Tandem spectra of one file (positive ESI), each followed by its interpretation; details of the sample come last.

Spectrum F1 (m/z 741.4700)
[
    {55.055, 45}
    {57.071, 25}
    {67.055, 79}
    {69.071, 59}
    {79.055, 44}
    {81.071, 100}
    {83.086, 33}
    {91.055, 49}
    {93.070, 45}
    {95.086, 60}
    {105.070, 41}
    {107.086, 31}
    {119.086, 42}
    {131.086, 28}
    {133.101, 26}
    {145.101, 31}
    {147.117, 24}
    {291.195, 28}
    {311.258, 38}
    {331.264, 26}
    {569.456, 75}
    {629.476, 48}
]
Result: Likely formula C40H69O10P ([M+H]+, ion C40H70O10P+). Estimated probability 0.93. Collision energy 27.5.
Fragment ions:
- 55.055 C4H7+
- 57.071 C4H9+
- 67.055 C5H7+
- 69.071 C5H9+
- 79.055 C6H7+
- 81.071 C6H9+
- 83.086 C6H11+
- 91.055 C7H7+
- 93.070 C7H9+
- 95.086 C7H11+
- 105.070 C8H9+
- 107.086 C8H11+
- 119.086 C9H11+
- 131.086 C10H11+
- 133.101 C10H13+
- 145.101 C11H13+
- 147.117 C11H15+
- 291.195 C18H27O3+
- 311.258 C19H35O3+
- 331.264 C22H35O2+

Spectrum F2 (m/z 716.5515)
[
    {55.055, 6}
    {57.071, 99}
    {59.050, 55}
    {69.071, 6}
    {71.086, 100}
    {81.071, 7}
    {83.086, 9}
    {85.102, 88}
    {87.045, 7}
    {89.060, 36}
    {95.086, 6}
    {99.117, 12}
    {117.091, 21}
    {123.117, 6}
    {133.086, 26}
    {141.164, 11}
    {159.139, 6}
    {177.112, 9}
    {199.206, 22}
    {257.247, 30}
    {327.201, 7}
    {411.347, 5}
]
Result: Likely formula C36H74O12 ([M+NH4]+, ion C36H78NO12+). Estimated probability 0.84. Collision energy 27.5.
Fragment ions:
- 55.055 C4H7+
- 57.071 C4H9+
- 59.050 C3H7O+
- 69.071 C5H9+
- 71.086 C5H11+
- 81.071 C6H9+
- 83.086 C6H11+
- 85.102 C6H13+
- 87.045 C4H7O2+
- 89.060 C4H9O2+
- 95.086 C7H11+
- 99.117 C7H15+
- 117.091 C6H13O2+
- 123.117 C9H15+
- 133.086 C6H13O3+
- 141.164 C10H21+
- 159.139 C9H19O2+
- 177.112 C8H17O4+
- 199.206 C13H27O+
- 257.247 C16H33O2+
- 327.201 C14H31O8+
Structure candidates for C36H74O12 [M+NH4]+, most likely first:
- 16% CCCCCCCCCCOCC(C)OCC(C)OCC(C)OCC(C)OCCOCCOCCOCCOCCOCCOCCO (in silico)
- 84% other

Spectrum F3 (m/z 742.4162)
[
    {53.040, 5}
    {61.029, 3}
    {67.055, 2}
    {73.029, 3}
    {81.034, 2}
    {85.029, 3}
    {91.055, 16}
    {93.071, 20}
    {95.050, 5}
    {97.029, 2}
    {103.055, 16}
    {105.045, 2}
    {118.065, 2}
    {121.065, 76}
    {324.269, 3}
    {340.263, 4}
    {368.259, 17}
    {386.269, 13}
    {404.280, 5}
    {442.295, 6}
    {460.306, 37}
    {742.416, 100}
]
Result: Ranked ion formulas (unconfirmed): C41H60NO11+ 0.56. Top candidate: [M+H]+ of C41H59NO11. Assuming C41H60NO11+: assigned ions: 460.306 C27H42NO5+, 442.295 C27H40NO4+, 404.280 C24H38NO4+, 386.269 C24H36NO3+, 368.259 C24H34NO2+, 340.263 C23H34NO+, 121.065 C8H9O+, 103.055 C8H7+, 95.050 C6H7O+, 93.071 C7H9+, 91.055 C7H7+, 53.040 C4H5+. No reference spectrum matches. Collision energy 27.5.

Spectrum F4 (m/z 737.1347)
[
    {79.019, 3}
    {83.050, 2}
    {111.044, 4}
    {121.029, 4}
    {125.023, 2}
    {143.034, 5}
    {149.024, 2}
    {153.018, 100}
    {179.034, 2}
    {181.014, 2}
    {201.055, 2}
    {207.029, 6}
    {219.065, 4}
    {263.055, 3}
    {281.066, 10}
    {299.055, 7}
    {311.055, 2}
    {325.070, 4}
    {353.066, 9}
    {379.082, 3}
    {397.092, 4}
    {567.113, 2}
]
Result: Tentative composition C35H29O18+. Estimated probability 0.59. Collision energy 27.5.
Fragment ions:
- 143.034 C6H7O4+
- 153.018 C7H5O4+
- 207.029 C10H7O5+
- 219.065 C12H11O4+
- 281.066 C13H13O7+
- 299.055 C16H11O6+
- 353.066 C19H13O7+

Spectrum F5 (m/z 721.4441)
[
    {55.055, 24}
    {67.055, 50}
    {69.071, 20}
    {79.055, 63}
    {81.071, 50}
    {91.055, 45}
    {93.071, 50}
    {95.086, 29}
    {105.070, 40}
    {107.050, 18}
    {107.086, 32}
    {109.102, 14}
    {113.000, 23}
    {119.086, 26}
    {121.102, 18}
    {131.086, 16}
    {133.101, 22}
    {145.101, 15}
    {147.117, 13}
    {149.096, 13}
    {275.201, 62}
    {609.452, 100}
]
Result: Small ions: 149.096 C10H13O+, 147.117 C11H15+, 145.101 C11H13+, 133.101 C10H13+, 131.086 C10H11+, 121.102 C9H13+, 119.086 C9H11+, 109.102 C8H13+, 107.086 C8H11+, 107.050 C7H7O+, 105.070 C8H9+, 93.071 C7H9+, 91.055 C7H7+. Often a marker: 91.055 (benzyl or tropylium); isomers are possible. No formula scored well. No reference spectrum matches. Collision energy 27.5.

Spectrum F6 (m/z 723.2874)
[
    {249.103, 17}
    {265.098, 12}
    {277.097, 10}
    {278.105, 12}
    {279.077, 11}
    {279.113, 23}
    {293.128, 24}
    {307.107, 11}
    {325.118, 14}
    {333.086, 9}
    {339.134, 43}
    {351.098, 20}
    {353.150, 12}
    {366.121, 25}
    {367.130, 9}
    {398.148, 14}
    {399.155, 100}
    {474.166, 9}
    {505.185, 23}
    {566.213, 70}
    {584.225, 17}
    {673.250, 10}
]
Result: Ranked ion formulas (unconfirmed): C36H43N4O12+ 0.08. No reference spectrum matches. Collision energy 27.5.

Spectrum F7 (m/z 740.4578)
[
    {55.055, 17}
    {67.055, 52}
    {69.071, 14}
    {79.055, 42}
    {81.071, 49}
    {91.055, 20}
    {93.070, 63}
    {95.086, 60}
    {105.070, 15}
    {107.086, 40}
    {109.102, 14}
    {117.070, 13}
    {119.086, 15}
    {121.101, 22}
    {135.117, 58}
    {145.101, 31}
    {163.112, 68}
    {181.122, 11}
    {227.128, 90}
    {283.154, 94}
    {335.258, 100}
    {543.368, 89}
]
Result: Tentative composition C39H66NO12+. Estimated probability 0.64. Collision energy 27.5.
Fragment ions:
- 55.055 C4H7+
- 67.055 C5H7+
- 69.071 C5H9+
- 79.055 C6H7+
- 81.071 C6H9+
- 91.055 C7H7+
- 93.070 C7H9+
- 95.086 C7H11+
- 105.070 C8H9+
- 107.086 C8H11+
- 109.102 C8H13+
- 117.070 C9H9+
- 119.086 C9H11+
- 121.101 C9H13+
- 135.117 C10H15+
- 145.101 C11H13+
- 163.112 C11H15O+
- 181.122 C11H17O2+
- 227.128 C12H19O4+
- 283.154 C15H23O5+
- 335.258 C21H35O3+
- 543.368 C33H51O6+

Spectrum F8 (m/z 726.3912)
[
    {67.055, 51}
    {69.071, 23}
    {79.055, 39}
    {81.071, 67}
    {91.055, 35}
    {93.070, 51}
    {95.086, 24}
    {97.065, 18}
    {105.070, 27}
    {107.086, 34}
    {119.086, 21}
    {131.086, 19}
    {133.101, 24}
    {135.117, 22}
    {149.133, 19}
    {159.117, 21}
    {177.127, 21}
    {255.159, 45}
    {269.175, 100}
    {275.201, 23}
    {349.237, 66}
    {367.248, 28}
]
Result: Small ions: 159.117 C12H15+, 149.133 C11H17+, 135.117 C10H15+, 133.101 C10H13+, 131.086 C10H11+, 119.086 C9H11+, 107.086 C8H11+, 105.070 C8H9+, 97.065 C6H9O+, 95.086 C7H11+, 93.070 C7H9+, 91.055 C7H7+. Often a marker: 91.055 (benzyl or tropylium); isomers are possible. No formula scored well. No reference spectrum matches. Collision energy 27.5.

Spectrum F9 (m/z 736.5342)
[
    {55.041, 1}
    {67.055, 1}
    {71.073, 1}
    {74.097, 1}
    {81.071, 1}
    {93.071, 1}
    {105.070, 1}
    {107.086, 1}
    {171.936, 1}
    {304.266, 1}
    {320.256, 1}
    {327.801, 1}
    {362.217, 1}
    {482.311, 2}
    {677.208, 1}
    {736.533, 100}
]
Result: Small ions: 107.086 C8H11+, 105.070 C8H9+. No formula scored well. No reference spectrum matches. Collision energy 27.5.

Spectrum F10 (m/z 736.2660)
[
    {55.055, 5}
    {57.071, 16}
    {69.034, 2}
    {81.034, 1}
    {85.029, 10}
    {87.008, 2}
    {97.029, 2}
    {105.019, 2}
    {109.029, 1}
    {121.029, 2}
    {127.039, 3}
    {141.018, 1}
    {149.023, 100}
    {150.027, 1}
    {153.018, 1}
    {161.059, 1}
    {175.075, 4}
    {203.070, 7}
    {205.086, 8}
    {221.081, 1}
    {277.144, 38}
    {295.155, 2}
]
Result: Ranked ion formulas (unconfirmed): C31H46NO19+ 0.77. Top candidate: [M+NH4]+ of C31H42O19. Assuming C31H46NO19+: peaks explained: 277.144 C16H21O4+, 205.086 C12H13O3+, 203.070 C12H11O3+, 175.075 C11H11O2+, 149.023 C8H5O3+, 85.029 C4H5O2+, 57.071 C4H9+, 55.055 C4H7+. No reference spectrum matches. Collision energy 27.5.

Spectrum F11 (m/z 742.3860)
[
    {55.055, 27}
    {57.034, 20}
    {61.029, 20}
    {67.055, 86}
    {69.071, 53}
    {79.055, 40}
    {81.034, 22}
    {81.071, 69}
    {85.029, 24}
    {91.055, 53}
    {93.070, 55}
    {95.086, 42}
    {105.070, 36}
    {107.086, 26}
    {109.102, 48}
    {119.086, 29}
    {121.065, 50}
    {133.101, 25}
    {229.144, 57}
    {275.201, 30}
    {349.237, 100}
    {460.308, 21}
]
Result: Small ions: 133.101 C10H13+, 121.065 C8H9O+, 119.086 C9H11+, 109.102 C8H13+, 107.086 C8H11+, 105.070 C8H9+, 95.086 C7H11+, 93.070 C7H9+, 91.055 C7H7+, 85.029 C4H5O2+. Often a marker: 91.055 (benzyl or tropylium); isomers are possible. No formula scored well. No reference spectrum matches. Collision energy 27.5.

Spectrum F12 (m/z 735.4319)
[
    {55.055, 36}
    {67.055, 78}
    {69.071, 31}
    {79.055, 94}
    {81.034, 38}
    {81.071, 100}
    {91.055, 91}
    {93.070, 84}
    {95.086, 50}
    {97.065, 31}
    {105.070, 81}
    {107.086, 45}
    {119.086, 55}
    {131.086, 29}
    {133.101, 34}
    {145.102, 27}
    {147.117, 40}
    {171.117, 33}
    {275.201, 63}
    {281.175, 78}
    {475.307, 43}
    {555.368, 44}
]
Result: Mass differences fit C6H12O6 to 555.368. Small ions: 171.117 C13H15+, 147.117 C11H15+, 145.102 C11H13+, 133.101 C10H13+, 131.086 C10H11+, 119.086 C9H11+, 107.086 C8H11+, 105.070 C8H9+, 97.065 C6H9O+, 95.086 C7H11+, 93.070 C7H9+, 91.055 C7H7+. Often a marker: 91.055 (benzyl or tropylium); isomers are possible. No formula scored well. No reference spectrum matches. Collision energy 27.5.

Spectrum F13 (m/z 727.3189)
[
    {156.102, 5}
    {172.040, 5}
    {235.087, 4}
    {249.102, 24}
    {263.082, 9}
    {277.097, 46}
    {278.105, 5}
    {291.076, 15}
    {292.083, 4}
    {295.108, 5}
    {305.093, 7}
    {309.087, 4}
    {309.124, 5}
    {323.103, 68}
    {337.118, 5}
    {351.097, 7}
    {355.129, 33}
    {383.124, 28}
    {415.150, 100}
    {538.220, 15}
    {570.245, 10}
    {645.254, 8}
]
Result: Ranked ion formulas (unconfirmed): C36H47N4O12+ 0.13. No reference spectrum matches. Collision energy 27.5.

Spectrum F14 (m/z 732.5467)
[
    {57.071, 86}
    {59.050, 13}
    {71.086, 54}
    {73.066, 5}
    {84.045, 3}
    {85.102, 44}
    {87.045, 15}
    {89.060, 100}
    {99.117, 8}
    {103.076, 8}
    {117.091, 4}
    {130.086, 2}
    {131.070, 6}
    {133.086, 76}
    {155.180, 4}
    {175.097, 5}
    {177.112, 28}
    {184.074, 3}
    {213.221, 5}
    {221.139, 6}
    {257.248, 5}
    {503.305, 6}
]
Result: Likely formula C36H74O13 ([M+NH4]+, ion C36H78NO13+). Estimated probability 0.90. Collision energy 27.5.
Fragment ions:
- 57.071 C4H9+
- 59.050 C3H7O+
- 71.086 C5H11+
- 73.066 C4H9O+
- 85.102 C6H13+
- 87.045 C4H7O2+
- 89.060 C4H9O2+
- 99.117 C7H15+
- 103.076 C5H11O2+
- 117.091 C6H13O2+
- 131.070 C6H11O3+
- 133.086 C6H13O3+
- 175.097 C8H15O4+
- 177.112 C8H17O4+
- 213.221 C14H29O+
- 221.139 C10H21O5+
- 257.248 C16H33O2+
Structure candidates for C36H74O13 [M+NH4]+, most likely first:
- 46% CCCCCCCCCCCCOCCOCCOCCOCCOCCOCCOCCOCCOCCOCCOCCOCCO
- 54% other

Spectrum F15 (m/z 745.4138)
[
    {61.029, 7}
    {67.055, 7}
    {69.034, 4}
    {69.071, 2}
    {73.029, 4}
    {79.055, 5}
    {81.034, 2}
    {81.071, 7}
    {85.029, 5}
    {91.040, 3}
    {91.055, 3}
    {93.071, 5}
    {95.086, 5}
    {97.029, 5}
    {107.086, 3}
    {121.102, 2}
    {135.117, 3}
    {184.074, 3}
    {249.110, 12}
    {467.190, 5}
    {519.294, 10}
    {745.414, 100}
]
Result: Likely formula C39H62O12 ([M+Na]+, ion C39H62NaO12+). Estimated probability 0.78. Collision energy 27.5.
Fragment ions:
- 61.029 C2H5O2+
- 67.055 C5H7+
- 69.034 C4H5O+
- 69.071 C5H9+
- 73.029 C3H5O2+
- 79.055 C6H7+
- 81.034 C5H5O+
- 81.071 C6H9+
- 85.029 C4H5O2+
- 91.040 C3H7O3+
- 91.055 C7H7+
- 93.071 C7H9+
- 95.086 C7H11+
- 97.029 C5H5O2+
- 107.086 C8H11+
- 121.102 C9H13+
- 135.117 C10H15+
- 184.074 C9H12O4+•
- 249.110 C12H18NaO4+
- 467.190 C21H32NaO10+
- 519.294 C27H44NaO8+
- 745.414 C39H62NaO12+ precursor

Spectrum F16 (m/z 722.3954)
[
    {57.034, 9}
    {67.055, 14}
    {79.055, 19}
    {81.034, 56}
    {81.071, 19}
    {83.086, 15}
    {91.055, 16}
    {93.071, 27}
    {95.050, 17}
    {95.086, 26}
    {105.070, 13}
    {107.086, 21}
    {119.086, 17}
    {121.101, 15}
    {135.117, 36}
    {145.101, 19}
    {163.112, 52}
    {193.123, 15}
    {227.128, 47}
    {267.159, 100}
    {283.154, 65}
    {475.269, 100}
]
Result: Tentative composition C34H60NO15+. Estimated probability 0.63. Collision energy 27.5.
Fragment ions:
- 57.034 C3H5O+
- 67.055 C5H7+
- 79.055 C6H7+
- 81.034 C5H5O+
- 81.071 C6H9+
- 83.086 C6H11+
- 91.055 C7H7+
- 93.071 C7H9+
- 95.050 C6H7O+
- 95.086 C7H11+
- 105.070 C8H9+
- 107.086 C8H11+
- 119.086 C9H11+
- 121.101 C9H13+
- 135.117 C10H15+
- 145.101 C11H13+
- 163.112 C11H15O+
- 193.123 C12H17O2+
- 227.128 C12H19O4+
- 267.159 C15H23O4+
- 283.154 C15H23O5+

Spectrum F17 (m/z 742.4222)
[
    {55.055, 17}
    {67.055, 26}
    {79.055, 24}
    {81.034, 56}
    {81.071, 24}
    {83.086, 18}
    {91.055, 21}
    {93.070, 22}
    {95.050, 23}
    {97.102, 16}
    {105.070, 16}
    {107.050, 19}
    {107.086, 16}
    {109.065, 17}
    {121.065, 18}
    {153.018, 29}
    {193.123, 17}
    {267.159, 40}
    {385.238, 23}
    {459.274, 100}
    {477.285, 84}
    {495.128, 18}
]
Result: Small ions: 121.065 C8H9O+, 109.065 C7H9O+, 107.086 C8H11+, 107.050 C7H7O+, 105.070 C8H9+, 97.102 C7H13+, 95.050 C6H7O+, 93.070 C7H9+. No formula scored well. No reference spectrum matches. Collision energy 27.5.

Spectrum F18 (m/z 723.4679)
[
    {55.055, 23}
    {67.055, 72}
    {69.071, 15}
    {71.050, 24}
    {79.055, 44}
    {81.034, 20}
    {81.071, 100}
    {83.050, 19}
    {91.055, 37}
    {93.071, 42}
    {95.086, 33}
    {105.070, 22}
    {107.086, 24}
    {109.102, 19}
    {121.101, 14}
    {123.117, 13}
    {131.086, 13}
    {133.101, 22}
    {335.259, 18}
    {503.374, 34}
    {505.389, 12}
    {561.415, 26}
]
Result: Tentative composition C40H67O11+. Estimated probability 0.56. Collision energy 27.5.
Fragment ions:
- 55.055 C4H7+
- 67.055 C5H7+
- 69.071 C5H9+
- 71.050 C4H7O+
- 79.055 C6H7+
- 81.034 C5H5O+
- 81.071 C6H9+
- 83.050 C5H7O+
- 91.055 C7H7+
- 93.071 C7H9+
- 95.086 C7H11+
- 105.070 C8H9+
- 107.086 C8H11+
- 109.102 C8H13+
- 121.101 C9H13+
- 123.117 C9H15+
- 131.086 C10H11+
- 133.101 C10H13+
- 335.259 C21H35O3+
- 503.374 C31H51O5+
- 505.389 C31H53O5+
- 561.415 C34H57O6+

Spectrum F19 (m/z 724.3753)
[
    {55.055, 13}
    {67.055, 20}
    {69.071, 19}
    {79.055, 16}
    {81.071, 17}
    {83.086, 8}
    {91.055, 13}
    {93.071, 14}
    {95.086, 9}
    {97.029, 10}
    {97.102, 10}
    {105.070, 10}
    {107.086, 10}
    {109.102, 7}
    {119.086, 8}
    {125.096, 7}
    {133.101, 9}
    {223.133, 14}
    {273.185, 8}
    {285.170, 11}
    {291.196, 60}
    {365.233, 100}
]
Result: Likely formula C33H54O16 ([M+NH4]+, ion C33H58NO16+). Estimated probability 0.77. Collision energy 27.5.
Fragment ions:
- 55.055 C4H7+
- 67.055 C5H7+
- 69.071 C5H9+
- 79.055 C6H7+
- 81.071 C6H9+
- 83.086 C6H11+
- 91.055 C7H7+
- 93.071 C7H9+
- 95.086 C7H11+
- 97.029 C5H5O2+
- 97.102 C7H13+
- 105.070 C8H9+
- 107.086 C8H11+
- 109.102 C8H13+
- 119.086 C9H11+
- 125.096 C8H13O+
- 133.101 C10H13+
- 223.133 C13H19O3+
- 273.185 C18H25O2+
- 285.170 C15H25O5+
- 291.196 C18H27O3+
- 365.233 C21H33O5+

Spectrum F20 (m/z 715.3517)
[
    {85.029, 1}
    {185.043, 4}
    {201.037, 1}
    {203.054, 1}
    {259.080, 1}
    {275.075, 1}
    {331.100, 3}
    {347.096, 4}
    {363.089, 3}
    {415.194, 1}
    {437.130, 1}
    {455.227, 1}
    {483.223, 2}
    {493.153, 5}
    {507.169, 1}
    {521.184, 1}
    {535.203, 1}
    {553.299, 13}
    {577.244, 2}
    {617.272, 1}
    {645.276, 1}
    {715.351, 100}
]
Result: Likely formula C33H56O15 ([M+Na]+, ion C33H56NaO15+). Estimated probability 0.80. Collision energy 27.5.
Fragment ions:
- 85.029 C4H5O2+
- 185.043 C6H10NaO5+
- 201.037 C6H10NaO6+
- 203.054 C6H12NaO6+
- 259.080 C9H16NaO7+
- 275.075 C9H16NaO8+
- 331.100 C12H20NaO9+
- 347.096 C12H20NaO10+
- 363.089 C12H20NaO11+
- 415.194 C18H32NaO9+
- 437.130 C17H25O13+
- 483.223 C24H35O10+
- 493.153 C18H30NaO14+
- 507.169 C19H32NaO14+
- 521.184 C20H34NaO14+
- 535.203 C23H35O14+
- 553.299 C27H46NaO10+
- 645.276 C28H46NaO15+ (loss of C5H10)
- 715.351 C33H56NaO15+ precursor

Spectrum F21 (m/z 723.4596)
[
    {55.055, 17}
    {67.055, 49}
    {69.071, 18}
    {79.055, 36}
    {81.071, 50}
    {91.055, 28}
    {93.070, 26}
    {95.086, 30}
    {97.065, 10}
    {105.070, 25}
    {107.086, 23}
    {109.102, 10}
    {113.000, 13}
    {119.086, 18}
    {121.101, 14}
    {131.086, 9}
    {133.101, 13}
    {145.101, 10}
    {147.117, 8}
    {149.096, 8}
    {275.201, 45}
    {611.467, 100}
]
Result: Small ions: 149.096 C10H13O+, 147.117 C11H15+, 145.101 C11H13+, 133.101 C10H13+, 131.086 C10H11+, 121.101 C9H13+, 119.086 C9H11+, 109.102 C8H13+, 107.086 C8H11+, 105.070 C8H9+, 97.065 C6H9O+, 95.086 C7H11+, 93.070 C7H9+, 91.055 C7H7+. Often a marker: 91.055 (benzyl or tropylium); isomers are possible. No formula scored well. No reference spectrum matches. Collision energy 27.5.

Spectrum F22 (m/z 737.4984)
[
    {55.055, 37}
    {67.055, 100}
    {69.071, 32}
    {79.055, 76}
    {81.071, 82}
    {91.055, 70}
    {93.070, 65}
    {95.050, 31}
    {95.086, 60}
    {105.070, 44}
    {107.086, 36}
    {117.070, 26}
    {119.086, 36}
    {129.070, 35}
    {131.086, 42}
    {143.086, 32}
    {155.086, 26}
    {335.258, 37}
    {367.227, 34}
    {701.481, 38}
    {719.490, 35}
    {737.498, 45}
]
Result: Mass differences fit H2O to 719.490. Small ions: 155.086 C12H11+, 143.086 C11H11+, 131.086 C10H11+, 129.070 C10H9+, 119.086 C9H11+, 117.070 C9H9+, 107.086 C8H11+, 105.070 C8H9+, 95.086 C7H11+, 95.050 C6H7O+, 93.070 C7H9+. No formula scored well. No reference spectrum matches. Collision energy 27.5.

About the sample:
Study organism: Calliandra haematocephala
Acquired on: Q Exactive
Study: Reference metabolome of Calliandra haematocephala, several tissues, redundant spectra removed
